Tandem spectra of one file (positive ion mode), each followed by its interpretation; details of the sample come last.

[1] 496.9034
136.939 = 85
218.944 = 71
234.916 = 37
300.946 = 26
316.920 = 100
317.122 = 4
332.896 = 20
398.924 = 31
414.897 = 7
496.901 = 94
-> Reads as inorganic or metal-containing ion. Eluted at 0.4 min.

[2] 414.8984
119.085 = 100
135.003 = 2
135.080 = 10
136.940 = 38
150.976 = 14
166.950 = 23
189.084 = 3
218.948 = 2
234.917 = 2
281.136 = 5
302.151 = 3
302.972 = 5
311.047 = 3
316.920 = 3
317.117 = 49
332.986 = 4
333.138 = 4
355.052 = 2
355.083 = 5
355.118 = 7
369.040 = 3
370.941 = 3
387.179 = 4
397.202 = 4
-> Reads as inorganic or metal-containing ion. A better scan would help confirm this. Eluted at 0.5 min.

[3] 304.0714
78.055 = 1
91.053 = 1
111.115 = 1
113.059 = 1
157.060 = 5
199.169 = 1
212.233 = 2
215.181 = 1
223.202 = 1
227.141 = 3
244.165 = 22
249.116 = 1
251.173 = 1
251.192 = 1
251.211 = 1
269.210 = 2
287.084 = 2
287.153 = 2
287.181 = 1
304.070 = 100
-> Small ions: 78.055 C2H8NO2+. Eluted at 0.5 min.

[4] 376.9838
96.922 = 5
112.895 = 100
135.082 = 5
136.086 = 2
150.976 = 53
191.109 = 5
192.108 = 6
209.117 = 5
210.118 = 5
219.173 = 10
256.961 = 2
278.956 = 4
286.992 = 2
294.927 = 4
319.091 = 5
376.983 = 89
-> Reads as inorganic or metal-containing ion. Eluted at 0.5 min.

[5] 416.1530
91.054 = 2
107.085 = 3
117.069 = 2
119.085 = 100 C9H11+
120.088 = 69
133.064 = 3
135.080 = 14 C9H11O+
136.083 = 8
281.138 = 3
282.143 = 5
296.121 = 2
398.203 = 3
-> [M+Na]+ of C23H23NO5; a weak lead is 3,4-dimethoxy-N-[2-(3-phenoxyphenoxy)ethyl]benzamide, COc1ccc(C(=O)NCCOc2cccc(Oc3ccccc3)c2)cc1OC or something close to it. Eluted at 0.7 min.
Chance of each structure for C23H23NO5 [M+Na]+: 37% 3,4-dimethoxy-N-[2-(3-phenoxyphenoxy)ethyl]benzamide, COc1ccc(C(=O)NCCOc2cccc(Oc3ccccc3)c2)cc1OC; 63% something else

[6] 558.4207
88.114 = 1
89.060 = 2 C4H9O2+
119.083 = 1
133.085 = 4 C6H13O3+
143.116 = 2
143.149 = 1
144.113 = 2
177.112 = 3 C8H17O4+
184.070 = 1
215.198 = 1 C13H27O2+
230.054 = 1
259.225 = 1 C15H31O3+
265.163 = 1 C12H25O6+
323.147 = 1
364.131 = 1
397.246 = 1
415.253 = 9 C18H39O10+ (C9H21N lost)
438.206 = 1
457.208 = 1
476.150 = 1
498.203 = 7
499.160 = 1
499.221 = 1
541.233 = 2
541.271 = 1
541.396 = 15 C27H57O10+ (NH3 lost)
556.635 = 1
558.420 = 100 C27H60NO10+ precursor
-> Tentatively CCCCCCCCCOCCOCCOCCOCCOCCOCCOCCOCCOCCO (C27H56O10, [M+NH4]+). Eluted at 0.8 min.
Chance of each structure for C27H56O10 [M+NH4]+: 53% CCCCCCCCCOCCOCCOCCOCCOCCOCCOCCOCCOCCO; 47% something else

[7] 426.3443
71.086 = 2
89.059 = 6 C4H9O2+
133.086 = 10 C6H13O3+
177.111 = 5 C8H17O4+
195.120 = 2
215.202 = 3
259.220 = 2
283.175 = 25 C12H27O7+ (C9H21N lost)
409.167 = 3
409.250 = 2
409.318 = 67 C21H45O7+ (NH3 lost)
426.344 = 100 C21H48NO7+ precursor
-> Tentatively CCCCCCCCCOCCOCCOCCOCCOCCOCCO (C21H44O7, [M+NH4]+). Likely class: Organooxygen compounds. Eluted at 0.9 min.
Chance of each structure for C21H44O7 [M+NH4]+: 52% CCCCCCCCCOCCOCCOCCOCCOCCOCCO; 48% something else

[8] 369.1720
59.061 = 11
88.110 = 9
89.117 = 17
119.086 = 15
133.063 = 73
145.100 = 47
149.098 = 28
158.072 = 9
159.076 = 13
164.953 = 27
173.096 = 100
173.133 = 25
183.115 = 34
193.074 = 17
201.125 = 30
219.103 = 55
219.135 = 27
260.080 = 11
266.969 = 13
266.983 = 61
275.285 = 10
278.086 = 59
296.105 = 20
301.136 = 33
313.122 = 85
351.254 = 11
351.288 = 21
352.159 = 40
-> Tentative composition C20H26NaO5+. A better scan would help confirm this. Eluted at 1.1 min.

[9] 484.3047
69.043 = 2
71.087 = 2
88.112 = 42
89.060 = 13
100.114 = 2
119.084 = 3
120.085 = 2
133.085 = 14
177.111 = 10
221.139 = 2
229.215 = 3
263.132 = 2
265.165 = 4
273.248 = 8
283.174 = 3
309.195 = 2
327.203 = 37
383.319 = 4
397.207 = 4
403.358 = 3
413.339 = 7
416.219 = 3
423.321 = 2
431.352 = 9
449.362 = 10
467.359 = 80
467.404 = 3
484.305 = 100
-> Small ions: 89.060 C4H9O2+, 88.112 C5H14N+. Eluted at 1.1 min.

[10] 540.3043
86.095 = 1 C5H12N+
104.108 = 4 C5H14NO+
133.080 = 1
146.982 = 2 C2H5NaO4P+
179.985 = 1
184.070 = 1
274.277 = 1
327.221 = 1
335.254 = 1
357.244 = 1 C23H33O3+ (C3H15NNaO4P lost)
385.264 = 3
385.281 = 3 C20H43NaO3P+ (C6H5NO4 lost)
464.338 = 1
479.185 = 7
481.234 = 23 C23H39NaO7P+ (C3H9N lost)
482.328 = 13
522.297 = 1
523.388 = 1
540.306 = 100 C26H48NNaO7P+ precursor
-> A weak lead: LPC 18:3, C26H48NO7P, [M+Na]+. The call may need more than this one scan. Eluted at 1.2 min.

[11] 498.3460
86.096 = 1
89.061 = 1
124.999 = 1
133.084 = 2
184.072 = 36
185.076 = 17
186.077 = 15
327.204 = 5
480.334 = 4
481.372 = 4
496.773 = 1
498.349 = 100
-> Tentative composition C24H51NO7P+. What was isolated is the M+2 isotope of that ion. Eluted at 1.4 min.

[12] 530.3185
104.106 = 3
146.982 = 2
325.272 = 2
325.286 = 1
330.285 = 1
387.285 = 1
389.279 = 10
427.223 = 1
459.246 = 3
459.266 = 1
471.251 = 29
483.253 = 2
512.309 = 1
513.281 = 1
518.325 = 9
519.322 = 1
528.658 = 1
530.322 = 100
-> Small ions: 104.106 C5H14NO+. Formula candidates: C25H50NNaO7P+, score 0.42. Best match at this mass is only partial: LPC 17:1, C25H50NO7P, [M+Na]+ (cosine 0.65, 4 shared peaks). Eluted at 1.5 min.

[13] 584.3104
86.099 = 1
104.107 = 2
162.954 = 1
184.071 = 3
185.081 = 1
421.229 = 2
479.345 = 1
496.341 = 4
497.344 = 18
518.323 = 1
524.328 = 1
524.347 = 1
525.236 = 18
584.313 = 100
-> Losses from the precursor: C3H9N to 525.236. Small ions: 104.107 C5H14NO+. Eluted at 1.5 min.

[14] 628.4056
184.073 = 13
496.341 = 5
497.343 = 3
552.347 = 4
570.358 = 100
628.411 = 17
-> Formula candidates: C33H58NO10+, score 0.11. Eluted at 1.5 min.

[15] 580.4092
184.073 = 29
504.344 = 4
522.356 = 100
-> Tentative composition C27H59NNaO10+. Another ion of the same compound would help confirm this. Eluted at 1.6 min.

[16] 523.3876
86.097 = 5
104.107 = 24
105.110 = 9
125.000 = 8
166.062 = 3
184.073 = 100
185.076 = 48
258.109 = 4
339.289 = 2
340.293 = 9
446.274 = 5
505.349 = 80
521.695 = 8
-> Small ions: 104.107 C5H14NO+, 86.097 C5H12N+. Formula candidates: C26H56N2O6P+, score 0.08. Eluted at 1.7 min.

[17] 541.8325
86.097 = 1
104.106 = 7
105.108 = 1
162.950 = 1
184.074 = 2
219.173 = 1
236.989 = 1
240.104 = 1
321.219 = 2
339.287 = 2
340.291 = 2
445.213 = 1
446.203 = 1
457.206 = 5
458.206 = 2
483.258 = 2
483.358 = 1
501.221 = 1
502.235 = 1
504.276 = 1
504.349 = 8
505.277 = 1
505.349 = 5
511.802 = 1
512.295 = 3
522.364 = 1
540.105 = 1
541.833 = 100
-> Small ions: 104.106 C5H14NO+, 86.097 C5H12N+. Eluted at 1.8 min.

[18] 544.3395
104.107 = 12 C5H14NO+
146.981 = 6 C2H5NaO4P+
339.291 = 9 C21H39O3+
441.240 = 3
485.266 = 88 C23H43NaO7P+ (C3H9N lost)
542.609 = 3
544.340 = 100 C26H52NNaO7P+ precursor
-> A weak lead: LPC 18:1, C26H52NO7P, [M+Na]+. Another ion of the same compound would help confirm this. Eluted at 1.8 min.

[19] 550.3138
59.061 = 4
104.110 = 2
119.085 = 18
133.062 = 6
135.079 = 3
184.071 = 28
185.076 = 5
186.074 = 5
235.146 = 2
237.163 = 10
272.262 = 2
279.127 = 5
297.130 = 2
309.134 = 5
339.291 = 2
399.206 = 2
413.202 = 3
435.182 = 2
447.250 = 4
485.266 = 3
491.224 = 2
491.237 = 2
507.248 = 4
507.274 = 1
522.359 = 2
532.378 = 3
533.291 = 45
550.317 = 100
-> Formula candidates: C23H42F2N7O6+, score 0.53. Assuming C23H42F2N7O6+: main product ions: 533.291 C23H39F2N6O6+, 485.266 C22H35F2N6O4+, 435.182 C16H25F2N6O6+, 59.061 C2H7N2+. Eluted at 1.8 min.

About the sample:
Species: Mus musculus
This injection: time: 24 weeks of age; strain: C57BL/6; treatment: high-fat diet plus streptozotocin, diet reversed to control; material: plasma
Title: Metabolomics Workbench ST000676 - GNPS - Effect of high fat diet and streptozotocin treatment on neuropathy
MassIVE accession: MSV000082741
